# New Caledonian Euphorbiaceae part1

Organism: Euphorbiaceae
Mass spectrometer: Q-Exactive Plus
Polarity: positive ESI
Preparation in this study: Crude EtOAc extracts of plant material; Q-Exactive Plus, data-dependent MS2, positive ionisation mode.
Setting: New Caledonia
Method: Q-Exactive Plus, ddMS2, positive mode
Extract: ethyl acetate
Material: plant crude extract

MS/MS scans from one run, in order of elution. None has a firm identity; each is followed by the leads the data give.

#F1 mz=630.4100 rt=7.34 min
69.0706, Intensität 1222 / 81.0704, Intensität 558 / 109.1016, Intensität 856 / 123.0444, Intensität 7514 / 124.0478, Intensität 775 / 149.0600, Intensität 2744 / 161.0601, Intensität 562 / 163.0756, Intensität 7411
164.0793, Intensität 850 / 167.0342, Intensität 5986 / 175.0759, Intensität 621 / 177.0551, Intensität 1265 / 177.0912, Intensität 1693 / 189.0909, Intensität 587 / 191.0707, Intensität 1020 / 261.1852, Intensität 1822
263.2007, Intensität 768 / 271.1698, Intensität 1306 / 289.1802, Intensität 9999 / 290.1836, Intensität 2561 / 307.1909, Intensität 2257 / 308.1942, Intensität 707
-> Fragments with one fitting formula: 123.0444 C7H7O2+, 109.1016 C8H13+, 81.0704 C6H9+.

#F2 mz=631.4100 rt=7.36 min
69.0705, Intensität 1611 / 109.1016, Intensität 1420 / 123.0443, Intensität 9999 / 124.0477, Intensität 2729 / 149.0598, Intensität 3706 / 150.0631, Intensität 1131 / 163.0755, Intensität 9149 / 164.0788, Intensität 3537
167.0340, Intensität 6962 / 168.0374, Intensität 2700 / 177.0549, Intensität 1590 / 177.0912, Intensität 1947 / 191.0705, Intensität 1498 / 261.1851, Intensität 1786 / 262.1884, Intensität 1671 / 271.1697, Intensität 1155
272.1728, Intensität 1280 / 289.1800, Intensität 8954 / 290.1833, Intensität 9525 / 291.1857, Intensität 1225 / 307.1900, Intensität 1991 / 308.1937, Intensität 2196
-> Fragments with one fitting formula: 123.0443 C7H7O2+, 109.1016 C8H13+, 69.0705 C5H9+.

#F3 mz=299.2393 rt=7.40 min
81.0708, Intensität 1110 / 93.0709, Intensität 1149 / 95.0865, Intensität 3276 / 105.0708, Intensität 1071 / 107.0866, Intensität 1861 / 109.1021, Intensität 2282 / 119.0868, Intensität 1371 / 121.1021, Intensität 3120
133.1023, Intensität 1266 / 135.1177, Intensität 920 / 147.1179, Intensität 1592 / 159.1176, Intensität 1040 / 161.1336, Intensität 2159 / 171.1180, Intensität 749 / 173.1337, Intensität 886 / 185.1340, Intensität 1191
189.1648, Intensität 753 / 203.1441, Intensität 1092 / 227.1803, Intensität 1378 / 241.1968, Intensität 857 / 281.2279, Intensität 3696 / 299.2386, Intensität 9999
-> Unassigned.

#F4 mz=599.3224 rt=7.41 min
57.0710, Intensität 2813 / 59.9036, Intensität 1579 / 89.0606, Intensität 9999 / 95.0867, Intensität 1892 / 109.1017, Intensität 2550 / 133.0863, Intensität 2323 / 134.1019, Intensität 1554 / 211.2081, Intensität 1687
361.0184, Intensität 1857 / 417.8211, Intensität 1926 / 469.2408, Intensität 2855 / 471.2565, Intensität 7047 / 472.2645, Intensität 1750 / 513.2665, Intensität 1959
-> Fragments with one fitting formula: 109.1017 C8H13+.

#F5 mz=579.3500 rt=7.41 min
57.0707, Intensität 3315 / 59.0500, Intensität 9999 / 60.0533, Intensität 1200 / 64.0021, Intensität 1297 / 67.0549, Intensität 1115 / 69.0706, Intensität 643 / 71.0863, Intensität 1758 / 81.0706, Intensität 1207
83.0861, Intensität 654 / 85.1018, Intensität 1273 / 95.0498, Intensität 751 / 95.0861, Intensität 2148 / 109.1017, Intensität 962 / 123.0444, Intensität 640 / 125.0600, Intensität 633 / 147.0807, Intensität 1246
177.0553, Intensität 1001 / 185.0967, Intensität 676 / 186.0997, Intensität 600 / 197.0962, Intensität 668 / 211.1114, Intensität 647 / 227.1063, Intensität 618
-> Fragments with one fitting formula: 125.0600 C7H9O2+, 123.0444 C7H7O2+, 109.1017 C8H13+, 95.0861 C7H11+, 95.0498 C6H7O+, 83.0861 C6H11+.

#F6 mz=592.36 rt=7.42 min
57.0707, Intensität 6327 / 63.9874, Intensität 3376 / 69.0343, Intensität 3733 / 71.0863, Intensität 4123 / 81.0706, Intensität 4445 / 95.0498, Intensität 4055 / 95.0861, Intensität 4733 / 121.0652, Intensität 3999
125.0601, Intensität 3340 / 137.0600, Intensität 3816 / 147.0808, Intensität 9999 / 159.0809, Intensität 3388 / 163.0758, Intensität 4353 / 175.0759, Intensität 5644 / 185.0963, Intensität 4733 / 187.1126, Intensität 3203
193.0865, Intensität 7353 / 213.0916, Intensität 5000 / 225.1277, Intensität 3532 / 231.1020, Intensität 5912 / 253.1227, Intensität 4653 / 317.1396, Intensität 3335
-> Fragments with one fitting formula: 137.0600 C8H9O2+, 125.0601 C7H9O2+, 121.0652 C8H9O+, 95.0861 C7H11+.

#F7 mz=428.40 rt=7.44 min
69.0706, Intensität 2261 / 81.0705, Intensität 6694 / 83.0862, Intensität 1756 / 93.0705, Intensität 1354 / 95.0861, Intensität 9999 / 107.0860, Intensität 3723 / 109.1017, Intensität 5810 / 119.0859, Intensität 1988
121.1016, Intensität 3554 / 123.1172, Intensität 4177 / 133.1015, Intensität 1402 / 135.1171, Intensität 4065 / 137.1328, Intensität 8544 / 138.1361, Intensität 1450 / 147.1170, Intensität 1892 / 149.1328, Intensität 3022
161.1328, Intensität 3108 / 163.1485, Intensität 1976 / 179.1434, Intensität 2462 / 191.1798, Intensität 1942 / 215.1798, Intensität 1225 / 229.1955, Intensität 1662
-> Fragments with one fitting formula: 163.1485 C12H19+, 161.1328 C12H17+, 149.1328 C11H17+, 147.1170 C11H15+, 137.1328 C10H17+, 135.1171 C10H15+, 123.1172 C9H15+, 119.0859 C9H11+, 109.1017 C8H13+, 107.0860 C8H11+, 95.0861 C7H11+, 93.0705 C7H9+, 83.0862 C6H11+.

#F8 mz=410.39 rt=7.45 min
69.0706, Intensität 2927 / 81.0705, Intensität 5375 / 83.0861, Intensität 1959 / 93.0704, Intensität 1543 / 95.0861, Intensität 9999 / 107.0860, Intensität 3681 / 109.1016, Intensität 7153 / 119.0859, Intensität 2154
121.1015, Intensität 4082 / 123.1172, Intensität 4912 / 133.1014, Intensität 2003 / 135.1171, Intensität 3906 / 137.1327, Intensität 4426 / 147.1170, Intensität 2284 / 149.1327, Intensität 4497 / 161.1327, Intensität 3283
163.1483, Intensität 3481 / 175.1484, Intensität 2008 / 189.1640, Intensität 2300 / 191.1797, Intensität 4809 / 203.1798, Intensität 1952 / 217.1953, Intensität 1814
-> Fragments with one fitting formula: 163.1483 C12H19+, 161.1327 C12H17+, 149.1327 C11H17+, 147.1170 C11H15+, 137.1327 C10H17+, 135.1171 C10H15+, 123.1172 C9H15+, 119.0859 C9H11+, 109.1016 C8H13+, 107.0860 C8H11+, 95.0861 C7H11+, 93.0704 C7H9+, 83.0861 C6H11+, 81.0705 C6H9+.

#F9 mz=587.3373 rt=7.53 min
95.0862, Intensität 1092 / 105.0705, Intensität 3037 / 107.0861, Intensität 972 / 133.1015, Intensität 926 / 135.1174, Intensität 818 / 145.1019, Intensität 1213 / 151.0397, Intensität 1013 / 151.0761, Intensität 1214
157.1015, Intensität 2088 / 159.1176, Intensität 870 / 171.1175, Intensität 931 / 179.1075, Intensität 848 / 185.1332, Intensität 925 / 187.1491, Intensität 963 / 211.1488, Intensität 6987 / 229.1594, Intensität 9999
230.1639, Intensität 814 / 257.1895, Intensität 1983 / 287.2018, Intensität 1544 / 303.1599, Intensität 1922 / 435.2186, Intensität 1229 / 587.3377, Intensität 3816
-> Fragments with one fitting formula: 171.1175 C13H15+, 157.1015 C12H13+, 135.1174 C10H15+, 107.0861 C8H11+, 105.0705 C8H9+, 95.0862 C7H11+.

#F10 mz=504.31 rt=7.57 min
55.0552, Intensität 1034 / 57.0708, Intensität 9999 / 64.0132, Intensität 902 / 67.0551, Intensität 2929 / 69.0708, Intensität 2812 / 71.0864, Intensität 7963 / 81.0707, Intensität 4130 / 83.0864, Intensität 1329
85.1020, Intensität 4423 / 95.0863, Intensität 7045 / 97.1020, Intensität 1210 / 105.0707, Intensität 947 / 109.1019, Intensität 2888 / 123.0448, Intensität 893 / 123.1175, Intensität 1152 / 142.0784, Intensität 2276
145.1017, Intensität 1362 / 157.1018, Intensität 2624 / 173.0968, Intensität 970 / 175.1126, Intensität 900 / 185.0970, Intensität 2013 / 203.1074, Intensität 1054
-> Fragments with one fitting formula: 157.1018 C12H13+, 123.1175 C9H15+.

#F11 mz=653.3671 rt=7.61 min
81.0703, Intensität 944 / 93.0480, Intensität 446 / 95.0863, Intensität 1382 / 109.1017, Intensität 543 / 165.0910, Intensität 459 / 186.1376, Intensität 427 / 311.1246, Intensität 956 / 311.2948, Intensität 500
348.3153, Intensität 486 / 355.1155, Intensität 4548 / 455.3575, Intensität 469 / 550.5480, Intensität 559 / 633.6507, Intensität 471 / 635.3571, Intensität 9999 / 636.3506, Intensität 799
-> Fragments with one fitting formula: 109.1017 C8H13+, 81.0703 C6H9+.

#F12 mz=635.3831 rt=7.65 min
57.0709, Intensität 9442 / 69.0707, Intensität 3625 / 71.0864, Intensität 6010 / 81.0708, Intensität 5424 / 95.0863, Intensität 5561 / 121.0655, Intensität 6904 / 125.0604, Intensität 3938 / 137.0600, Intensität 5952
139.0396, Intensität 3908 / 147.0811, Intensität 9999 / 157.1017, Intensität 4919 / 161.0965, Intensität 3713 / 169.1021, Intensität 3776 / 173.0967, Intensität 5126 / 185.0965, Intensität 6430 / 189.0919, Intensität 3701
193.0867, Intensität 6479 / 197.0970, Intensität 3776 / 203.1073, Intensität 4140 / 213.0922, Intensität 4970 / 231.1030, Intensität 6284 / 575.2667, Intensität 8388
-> Fragments with one fitting formula: 157.1017 C12H13+, 139.0396 C7H7O3+, 137.0600 C8H9O2+, 121.0655 C8H9O+.

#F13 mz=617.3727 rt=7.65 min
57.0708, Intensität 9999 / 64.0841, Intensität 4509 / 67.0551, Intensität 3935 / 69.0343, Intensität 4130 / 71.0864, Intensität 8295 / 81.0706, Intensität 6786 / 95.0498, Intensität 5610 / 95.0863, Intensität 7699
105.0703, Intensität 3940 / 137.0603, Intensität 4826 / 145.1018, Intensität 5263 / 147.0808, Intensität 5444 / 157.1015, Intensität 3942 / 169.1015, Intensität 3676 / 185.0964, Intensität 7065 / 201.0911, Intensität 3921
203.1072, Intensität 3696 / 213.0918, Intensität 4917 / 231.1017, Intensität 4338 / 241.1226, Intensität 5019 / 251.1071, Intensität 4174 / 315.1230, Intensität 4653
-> Fragments with one fitting formula: 169.1015 C13H13+, 157.1015 C12H13+, 137.0603 C8H9O2+, 105.0703 C8H9+.

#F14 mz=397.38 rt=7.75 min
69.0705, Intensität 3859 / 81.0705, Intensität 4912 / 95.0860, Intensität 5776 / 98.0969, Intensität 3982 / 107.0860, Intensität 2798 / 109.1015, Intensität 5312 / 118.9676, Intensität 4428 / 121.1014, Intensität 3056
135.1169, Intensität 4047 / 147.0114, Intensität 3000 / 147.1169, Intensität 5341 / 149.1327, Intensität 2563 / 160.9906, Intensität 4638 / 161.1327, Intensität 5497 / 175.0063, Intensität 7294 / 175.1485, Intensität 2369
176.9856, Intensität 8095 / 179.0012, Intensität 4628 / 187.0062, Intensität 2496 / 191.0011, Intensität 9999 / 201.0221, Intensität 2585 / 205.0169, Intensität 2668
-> Fragments with one fitting formula: 161.1327 C12H17+, 149.1327 C11H17+, 147.1169 C11H15+, 135.1169 C10H15+, 109.1015 C8H13+, 107.0860 C8H11+, 98.0969 C6H12N+, 95.0860 C7H11+, 81.0705 C6H9+.

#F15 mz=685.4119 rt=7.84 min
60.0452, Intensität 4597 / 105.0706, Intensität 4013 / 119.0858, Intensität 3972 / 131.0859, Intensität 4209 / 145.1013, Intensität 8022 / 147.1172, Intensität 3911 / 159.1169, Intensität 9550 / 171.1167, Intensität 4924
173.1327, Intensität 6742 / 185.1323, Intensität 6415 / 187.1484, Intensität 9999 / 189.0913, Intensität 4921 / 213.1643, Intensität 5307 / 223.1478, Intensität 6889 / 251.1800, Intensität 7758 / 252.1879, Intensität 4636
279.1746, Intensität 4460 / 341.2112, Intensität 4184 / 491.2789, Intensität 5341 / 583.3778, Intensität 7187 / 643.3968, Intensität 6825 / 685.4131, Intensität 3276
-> Fragments with one fitting formula: 173.1327 C13H17+, 171.1167 C13H15+, 147.1172 C11H15+, 131.0859 C10H11+, 119.0858 C9H11+.
